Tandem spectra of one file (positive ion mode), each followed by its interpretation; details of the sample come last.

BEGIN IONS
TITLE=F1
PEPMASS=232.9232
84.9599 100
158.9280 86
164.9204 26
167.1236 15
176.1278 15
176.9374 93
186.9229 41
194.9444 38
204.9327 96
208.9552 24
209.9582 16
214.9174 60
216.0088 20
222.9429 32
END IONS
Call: Likely inorganic or metal-containing ion. Estimated probability 0.80. RT 0.6 min.

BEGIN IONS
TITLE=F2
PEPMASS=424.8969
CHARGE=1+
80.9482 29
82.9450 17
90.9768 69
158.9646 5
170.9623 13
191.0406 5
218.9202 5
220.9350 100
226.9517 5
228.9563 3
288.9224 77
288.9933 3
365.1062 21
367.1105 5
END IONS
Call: Likely inorganic or metal-containing ion. Estimated probability 0.80. RT 0.6 min.

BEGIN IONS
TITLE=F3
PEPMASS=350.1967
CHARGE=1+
96.0809 1 C6H10N+
111.0442 1 C6H7O2+
126.0550 1 C6H8NO2+
138.0552 2 C7H8NO2+
222.1498 1 C13H20NO2+ (loss of C6H8O3)
297.0959 1
306.1730 1
315.1044 1
332.1200 3
332.1531 2
332.1868 5 C19H26NO4+ (loss of H2O)
333.1091 2
333.1455 2
350.1967 100 precursor
END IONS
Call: Ion formula probably C19H28NO5+. Estimated probability 0.78. RT 0.7 min.

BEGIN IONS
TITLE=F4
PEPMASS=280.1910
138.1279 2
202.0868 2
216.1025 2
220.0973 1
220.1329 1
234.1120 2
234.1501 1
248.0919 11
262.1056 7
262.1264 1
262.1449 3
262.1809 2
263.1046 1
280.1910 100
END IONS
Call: Ion formula probably C16H26NO3+. The call may need more than this one scan. RT 0.7 min.

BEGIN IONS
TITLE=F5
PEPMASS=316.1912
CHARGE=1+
102.0916 1
152.0711 1
204.1386 20 C13H18NO+ (loss of C6H8O2)
235.0959 1
242.1375 1
256.1548 1
263.0917 1
281.0677 1
281.1041 1
288.1948 1
298.0923 1
299.0790 1
299.1151 1
316.1915 100 precursor
END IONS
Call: Ion formula probably C19H26NO3+. Estimated probability 0.68. RT 0.7 min.

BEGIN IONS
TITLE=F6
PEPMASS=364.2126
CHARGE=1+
111.0442 2 C6H7O2+
124.1122 3 C8H14N+
126.0550 3 C6H8NO2+
138.0551 5 C7H8NO2+
266.1754 4 C15H24NO3+ (loss of C5H6O2)
283.0815 2
311.0803 3
332.1321 4
332.1867 7 C19H26NO4+ (loss of CH4O)
346.1363 3
346.1682 3
346.2030 2
347.1260 3
364.2125 100 precursor
END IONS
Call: Likely formula C20H29NO5 ([M+H]+, ion C20H30NO5+). Estimated probability 0.80. RT 0.8 min.

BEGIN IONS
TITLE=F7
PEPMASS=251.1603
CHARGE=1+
83.0494 5 C5H7O+ (loss of C5H16N2O4)
84.0444 4
85.0286 6 C4H5O2+ (loss of C6H18N2O3)
110.0603 5 C6H8NO+ (loss of C4H15NO4)
111.0442 18 C6H7O2+ (loss of C4H16N2O3)
126.0551 17 C6H8NO2+ (loss of C4H15NO3)
128.0708 27 C6H10NO2+ (loss of C4H13NO3)
152.0708 4 C8H10NO2+ (loss of C2H13NO3)
156.0655 3
170.0813 100 C8H12NO3+ (loss of C2H11NO2)
174.0764 7 C7H12NO4+ (loss of C3H11NO)
188.0919 76 C8H14NO4+ (loss of C2H9NO)
206.1026 9 C8H16NO5+ (loss of C2H7N)
233.0943 5
END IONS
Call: Likely formula C10H19NO5 ([M+NH4]+, ion C10H23N2O5+). Estimated probability 0.80. RT 0.8 min.

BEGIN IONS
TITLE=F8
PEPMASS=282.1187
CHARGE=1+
81.0337 19 C5H5O+
97.0286 72 C5H5O2+ (loss of C5H15NO6)
99.0443 16 C5H7O2+ (loss of C5H13NO6)
103.0390 16 C4H7O3+ (loss of C6H13NO5)
109.0285 30 C6H5O2+ (loss of C4H15NO6)
127.0391 100 C6H7O3+ (loss of C4H13NO5)
141.0551 17 C7H9O3+ (loss of C3H11NO5)
159.0652 14 C7H11O4+ (loss of C3H9NO4)
187.0604 50 C8H11O5+ (loss of C2H9NO3)
201.0759 51 C9H13O5+ (loss of CH7NO3)
219.0866 43 C9H15O6+ (loss of CH5NO2)
229.0706 14 C10H13O6+ (loss of 2 H2O + NH3)
264.1243 14
265.1184 15
END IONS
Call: Likely formula C10H16O8 ([M+NH4]+, ion C10H20NO8+). Estimated probability 0.86. RT 1.0 min.

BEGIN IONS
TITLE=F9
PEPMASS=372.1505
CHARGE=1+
75.0444 80 C3H7O2+
83.0494 27 C5H7O+
85.0287 69 C4H5O2+
87.0442 32 C4H7O2+
97.0286 26 C5H5O2+
99.0442 25 C5H7O2+
111.0443 33 C6H7O2+
127.0392 24 C6H7O3+
129.0549 22 C6H9O3+
141.0184 100 C6H5O4+
145.0499 21 C6H9O4+
155.0343 23 C7H7O4+
159.0654 21 C7H11O4+
177.0763 20 C7H13O5+ (loss of C6H13NO6)
END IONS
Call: [M+NH4]+ of C13H22O11; a weak lead is COC1OC(C(=O)O)C(OC2OC(C)C(O)C(O)C2O)C(O)C1O or something close to it. Likely class: Organooxygen compounds. Estimated probability 0.51. RT 1.1 min.

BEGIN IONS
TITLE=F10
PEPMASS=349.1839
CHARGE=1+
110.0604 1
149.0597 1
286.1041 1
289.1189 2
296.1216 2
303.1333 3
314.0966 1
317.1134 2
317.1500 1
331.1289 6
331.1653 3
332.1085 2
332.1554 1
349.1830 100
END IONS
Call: Composition C14H30NaO8+; not identified further. This ion alone may not settle the call. RT 3.2 min.

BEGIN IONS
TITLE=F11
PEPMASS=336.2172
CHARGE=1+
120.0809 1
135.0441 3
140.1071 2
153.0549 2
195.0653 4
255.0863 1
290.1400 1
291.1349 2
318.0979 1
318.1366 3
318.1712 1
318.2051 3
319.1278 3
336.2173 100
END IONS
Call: Likely formula C19H29NO4 ([M+H]+, ion C19H30NO4+). RT 3.3 min.

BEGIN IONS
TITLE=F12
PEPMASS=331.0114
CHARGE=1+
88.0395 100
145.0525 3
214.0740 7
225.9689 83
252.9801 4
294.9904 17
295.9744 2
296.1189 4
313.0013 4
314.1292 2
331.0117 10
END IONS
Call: Losses from the precursor: 2 H2O to 294.9904. Small ions: 88.0395 C3H6NO2+. Candidate ion formulas, none certain: C15H8ClN2O5+ (72% of fragment height). RT 3.7 min.

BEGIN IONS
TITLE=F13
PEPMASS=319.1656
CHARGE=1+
81.0338 4
161.0458 3
227.1174 6 C14H15N2O+ (loss of C3H8O3)
241.0973 3
255.1140 13 C15H15N2O2+ (loss of C2H8O2)
256.1206 15 C15H16N2O2+•
259.1445 57 C15H19N2O2+ (loss of C2H4O2)
266.1102 4
284.1201 5
287.1051 4
287.1392 100 C16H19N2O3+ (loss of CH4O)
301.1174 10
301.1538 7
319.1661 98 precursor
END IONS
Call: Likely formula C17H22N2O4 ([M+H]+, ion C17H23N2O4+). Estimated probability 0.74. RT 3.7 min.

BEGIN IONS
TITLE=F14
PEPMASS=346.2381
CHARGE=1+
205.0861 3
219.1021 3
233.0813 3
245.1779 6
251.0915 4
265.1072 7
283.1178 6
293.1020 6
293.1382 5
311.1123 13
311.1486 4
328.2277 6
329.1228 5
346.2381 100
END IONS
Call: Losses from the precursor: H2O to 328.2277. RT 4.4 min.

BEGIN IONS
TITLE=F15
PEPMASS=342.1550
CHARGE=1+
219.1021 21 C13H15O3+ (loss of C3H9NO4)
228.1752 100
233.1177 23 C14H17O3+ (loss of C2H7NO4)
247.0969 21 C14H15O4+ (loss of C2H9NO3)
261.1132 46 C15H17O4+ (loss of CH7NO3)
265.1081 21 C14H17O5+ (loss of C2H7NO2)
279.1239 53 C15H19O5+ (loss of CH5NO2)
289.1081 36 C16H17O5+ (loss of 2 H2O + NH3)
289.1444 30
298.2171 28
307.1189 92 C16H19O6+ (loss of H2O + NH3)
307.1551 46
325.1295 84 C16H21O7+ (loss of NH3)
325.1662 34
END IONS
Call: Likely formula C16H20O7 ([M+NH4]+, ion C16H24NO7+). Estimated probability 0.96. RT 4.8 min.

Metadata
Source given for the study: Ocean Environmental Samples
Mass spectrometer: Q Exactive
Method: Q Exactive LC-MS
Dataset: 220420 PlumesBlooms EnvMetabOrbi
Tags: Ocean
